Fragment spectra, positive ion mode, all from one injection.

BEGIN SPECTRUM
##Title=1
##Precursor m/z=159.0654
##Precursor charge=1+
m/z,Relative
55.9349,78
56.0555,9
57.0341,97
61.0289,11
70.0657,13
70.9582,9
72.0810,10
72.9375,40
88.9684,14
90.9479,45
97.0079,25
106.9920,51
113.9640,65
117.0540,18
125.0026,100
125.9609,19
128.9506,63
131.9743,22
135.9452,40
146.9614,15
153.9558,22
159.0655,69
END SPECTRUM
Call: Neutral losses: C2H2O to 117.0540. Small ions: 61.0289 C2H5O2+, 57.0341 C3H5O+. No confident formula. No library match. RT 2.2 min.

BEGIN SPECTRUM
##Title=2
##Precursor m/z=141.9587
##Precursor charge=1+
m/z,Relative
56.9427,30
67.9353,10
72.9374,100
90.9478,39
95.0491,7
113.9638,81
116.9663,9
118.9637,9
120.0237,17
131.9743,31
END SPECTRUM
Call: Reads as inorganic or metal-containing ion. RT 1.8 min.

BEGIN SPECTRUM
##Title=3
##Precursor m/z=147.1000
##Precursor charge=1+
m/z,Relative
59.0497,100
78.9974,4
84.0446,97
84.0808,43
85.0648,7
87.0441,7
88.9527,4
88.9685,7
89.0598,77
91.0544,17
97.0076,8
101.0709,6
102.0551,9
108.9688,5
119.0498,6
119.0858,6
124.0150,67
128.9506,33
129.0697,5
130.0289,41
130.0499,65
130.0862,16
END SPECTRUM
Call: Small ions: 102.0551 C4H8NO2+, 101.0709 C4H9N2O+, 89.0598 C4H9O2+, 87.0441 C4H7O2+, 85.0648 C5H9O+, 84.0808 C5H10N+. Possible markers: 89.0598 (polyethylene glycol unit), 84.0808 (lysine or pipecolate immonium). No confident formula. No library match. RT 2.1 min.

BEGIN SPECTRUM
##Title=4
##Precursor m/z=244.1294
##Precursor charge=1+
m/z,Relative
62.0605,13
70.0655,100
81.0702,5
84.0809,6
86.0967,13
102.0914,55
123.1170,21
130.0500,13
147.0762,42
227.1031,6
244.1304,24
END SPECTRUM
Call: Likely Pro-Gln, NC(=O)CCC(NC(=O)C1CCCN1)C(=O)O or a close isomer (C10H17N3O4, [M+H]+). RT 1.9 min.
Fragment ions: 244.1304 = precursor; 227.1031 = C10H15N2O4+; 147.0762 = C5H11N2O3+; 130.0500 = C5H8NO3+; 123.1170 = C9H15+; 102.0914 = C5H12NO+; 86.0967 = C5H12N+; 84.0809 = C5H10N+; 81.0702 = C6H9+; 70.0655 = C4H8N+; 62.0605 = C2H8NO+
Possible structures for C10H17N3O4 [M+H]+ (probability): Pro-Gln, NC(=O)CCC(NC(=O)C1CCCN1)C(=O)O (83%); other (17%)

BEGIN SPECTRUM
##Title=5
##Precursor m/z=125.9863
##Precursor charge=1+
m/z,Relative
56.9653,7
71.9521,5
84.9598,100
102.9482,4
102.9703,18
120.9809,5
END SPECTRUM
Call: Reads as calcium adduct ion (CaC3H4NO2+). RT 1.6 min.

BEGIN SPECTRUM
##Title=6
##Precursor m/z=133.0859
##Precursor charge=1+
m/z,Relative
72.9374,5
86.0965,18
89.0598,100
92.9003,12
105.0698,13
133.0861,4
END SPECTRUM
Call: Small ions: 89.0598 C4H9O2+. Possible markers: 89.0598 (polyethylene glycol unit). No confident formula. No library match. RT 1.9 min.

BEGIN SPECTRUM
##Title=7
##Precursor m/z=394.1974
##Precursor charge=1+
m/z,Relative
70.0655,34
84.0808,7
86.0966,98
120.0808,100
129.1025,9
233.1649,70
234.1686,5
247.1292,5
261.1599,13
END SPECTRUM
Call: [M+H]+ of C19H27N3O6; a weak lead is Ile-Phe-Asp, CCC(C)C(N)C(=O)NC(Cc1ccccc1)C(=O)NC(CC(=O)O)C(=O)O or something close to it. RT 2.2 min.
Fragment ions: 261.1599 = C15H21N2O2+; 247.1292 = C10H19N2O5+; 233.1649 = C14H21N2O+; 129.1025 = C6H13N2O+; 120.0808 = C8H10N+; 86.0966 = C5H12N+; 84.0808 = C5H10N+; 70.0655 = C4H8N+
Possible structures for C19H27N3O6 [M+H]+ (probability): Ile-Phe-Asp, CCC(C)C(N)C(=O)NC(Cc1ccccc1)C(=O)NC(CC(=O)O)C(=O)O (51%); Leu-Phe-Asp, CC(C)CC(N)C(=O)NC(Cc1ccccc1)C(=O)NC(CC(=O)O)C(=O)O (9%); other (40%)

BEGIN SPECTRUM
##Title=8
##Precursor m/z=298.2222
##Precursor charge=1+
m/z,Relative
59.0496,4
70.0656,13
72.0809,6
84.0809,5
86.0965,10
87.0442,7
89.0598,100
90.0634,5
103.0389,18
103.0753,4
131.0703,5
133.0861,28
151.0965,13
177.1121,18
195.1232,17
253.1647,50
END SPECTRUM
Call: Best ion formula, uncertain: C13H32NO6+. RT 1.9 min.
Fragment ions: 253.1647 = C11H25O6+; 195.1232 = C8H19O5+; 151.0965 = C6H15O4+; 133.0861 = C6H13O3+; 131.0703 = C6H11O3+; 103.0753 = C5H11O2+; 103.0389 = C4H7O3+; 89.0598 = C4H9O2+; 87.0442 = C4H7O2+; 59.0496 = C3H7O+

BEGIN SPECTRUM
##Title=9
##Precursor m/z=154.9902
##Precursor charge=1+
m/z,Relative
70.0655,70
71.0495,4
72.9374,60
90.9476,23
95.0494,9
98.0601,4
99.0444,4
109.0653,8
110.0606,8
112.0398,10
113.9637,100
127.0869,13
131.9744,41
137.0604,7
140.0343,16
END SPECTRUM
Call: Reads as iron adduct ion (FeC4H7N2O+). RT 1.5 min.

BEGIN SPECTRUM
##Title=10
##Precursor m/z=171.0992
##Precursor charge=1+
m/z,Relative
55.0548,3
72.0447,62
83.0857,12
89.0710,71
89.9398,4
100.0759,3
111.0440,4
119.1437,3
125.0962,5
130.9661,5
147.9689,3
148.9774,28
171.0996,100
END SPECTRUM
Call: Best ion formula, uncertain: C7H16NaO3+. Another ion of the same compound would help confirm this. RT 1.6 min.

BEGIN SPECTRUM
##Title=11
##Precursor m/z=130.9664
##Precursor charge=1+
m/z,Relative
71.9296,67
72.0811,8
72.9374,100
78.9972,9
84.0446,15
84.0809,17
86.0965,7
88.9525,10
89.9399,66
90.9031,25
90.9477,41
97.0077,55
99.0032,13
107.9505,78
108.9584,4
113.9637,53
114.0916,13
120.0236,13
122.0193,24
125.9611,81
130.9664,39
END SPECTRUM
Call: Reads as iron adduct ion (FeC2H5NO2+). RT 1.7 min.

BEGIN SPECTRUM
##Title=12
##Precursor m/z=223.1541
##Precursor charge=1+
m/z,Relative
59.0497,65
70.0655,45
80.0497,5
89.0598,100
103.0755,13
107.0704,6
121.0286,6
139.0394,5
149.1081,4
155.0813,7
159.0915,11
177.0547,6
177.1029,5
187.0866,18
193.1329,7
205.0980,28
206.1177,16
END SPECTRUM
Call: Small ions: 107.0704 C4H11O3+, 103.0755 C5H11O2+, 89.0598 C4H9O2+, 80.0497 C5H6N+, 70.0655 C4H8N+, 59.0497 C3H7O+. Possible markers: 89.0598 (polyethylene glycol unit), 70.0655 (proline immonium). No confident formula. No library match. RT 2.0 min.

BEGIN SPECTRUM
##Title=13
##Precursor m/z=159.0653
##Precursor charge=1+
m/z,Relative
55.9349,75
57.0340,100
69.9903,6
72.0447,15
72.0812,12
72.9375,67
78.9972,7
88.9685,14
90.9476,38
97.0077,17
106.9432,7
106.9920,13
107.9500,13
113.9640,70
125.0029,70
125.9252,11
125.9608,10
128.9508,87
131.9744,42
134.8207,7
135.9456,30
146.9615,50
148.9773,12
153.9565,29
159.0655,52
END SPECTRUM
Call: Best ion formula, uncertain: C7H11O4+. This scan alone may not settle the call. Much of the strong signal is not assigned to this ion. RT 1.6 min.

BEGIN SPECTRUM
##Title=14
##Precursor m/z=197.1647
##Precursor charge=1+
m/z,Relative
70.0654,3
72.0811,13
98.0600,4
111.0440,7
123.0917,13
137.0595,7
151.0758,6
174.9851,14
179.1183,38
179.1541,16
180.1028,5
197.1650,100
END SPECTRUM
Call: Best ion formula, uncertain: C11H21N2O+. RT 1.7 min.

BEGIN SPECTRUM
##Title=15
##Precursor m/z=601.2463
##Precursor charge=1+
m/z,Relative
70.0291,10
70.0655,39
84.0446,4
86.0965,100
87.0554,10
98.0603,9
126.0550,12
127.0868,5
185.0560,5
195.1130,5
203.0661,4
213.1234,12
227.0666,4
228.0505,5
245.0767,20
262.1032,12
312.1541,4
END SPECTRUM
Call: C24H37N6O12+; most likely C24H36N6O12 as [M+H]+. No structure assigned. This scan alone may not settle the call. RT 1.9 min.
Fragment ions: 262.1032 = C9H16N3O6+; 245.0767 = C9H13N2O6+; 228.0505 = C9H10NO6+; 227.0666 = C9H11N2O5+; 213.1234 = C10H17N2O3+; 203.0661 = C7H11N2O5+; 195.1130 = C10H15N2O2+; 185.0560 = C7H9N2O4+; 127.0868 = C6H11N2O+; 126.0550 = C6H8NO2+; 98.0603 = C5H8NO+; 87.0554 = C3H7N2O+; 86.0965 = C5H12N+; 84.0446 = C4H6NO+; 70.0655 = C4H8N+; 70.0291 = C3H4NO+

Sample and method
Organism: Homo sapiens
Mass spectrometer: Q Exactive
Sample: time: waking; material: saliva; extract: 80% methanol
Title: SEED - Saliva Dataset
Repository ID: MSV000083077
